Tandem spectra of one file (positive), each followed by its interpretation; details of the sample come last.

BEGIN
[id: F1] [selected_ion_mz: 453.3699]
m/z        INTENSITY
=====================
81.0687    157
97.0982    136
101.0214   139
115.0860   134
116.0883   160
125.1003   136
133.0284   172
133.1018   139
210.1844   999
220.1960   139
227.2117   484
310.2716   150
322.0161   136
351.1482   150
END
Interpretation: Small ions: 133.1018 C10H13+, 115.0860 C5H11N2O+. Tentative formulas, best first: C26H49N2O4+, score 0.34. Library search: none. Eluted at 5.9 min.

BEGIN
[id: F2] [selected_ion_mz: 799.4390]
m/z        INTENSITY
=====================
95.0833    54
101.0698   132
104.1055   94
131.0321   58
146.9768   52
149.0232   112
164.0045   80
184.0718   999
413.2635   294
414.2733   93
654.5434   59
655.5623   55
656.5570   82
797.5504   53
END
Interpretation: Small ions: 104.1055 C5H14NO+, 101.0698 C4H9N2O+. No confident formula. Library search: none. Eluted at 9.8 min.

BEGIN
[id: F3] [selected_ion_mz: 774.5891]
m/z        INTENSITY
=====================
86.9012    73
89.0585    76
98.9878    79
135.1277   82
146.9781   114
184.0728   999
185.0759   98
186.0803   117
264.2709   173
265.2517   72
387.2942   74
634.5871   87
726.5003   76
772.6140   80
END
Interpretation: Small ions: 89.0585 C4H9O2+. No confident formula. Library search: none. Eluted at 8.3 min.

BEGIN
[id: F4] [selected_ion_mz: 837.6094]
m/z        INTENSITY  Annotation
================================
184.0727   999
185.0768   160
186.0795   158
205.0994   79
239.2454   80         C15H31N2+
577.5158   110
578.5244   183
579.5253   79
657.5988   96
778.6047   96         C46H85NO6P+
780.5911   162        C45H83NO7P+
818.5829   98
834.5994   80
835.5164   96
END
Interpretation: Best ion formula, uncertain: C47H86N2O8P+. Eluted at 8.7 min.

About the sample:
Organism listed for the study: Homo sapiens
Acquired on: maXis
Study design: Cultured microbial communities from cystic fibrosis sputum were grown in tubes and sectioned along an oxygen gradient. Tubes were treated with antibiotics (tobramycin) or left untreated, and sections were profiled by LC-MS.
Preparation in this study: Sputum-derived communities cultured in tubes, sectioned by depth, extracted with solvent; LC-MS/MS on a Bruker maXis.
Material: sputum culture section
Dataset: 3D WinCF Tubes
Accession: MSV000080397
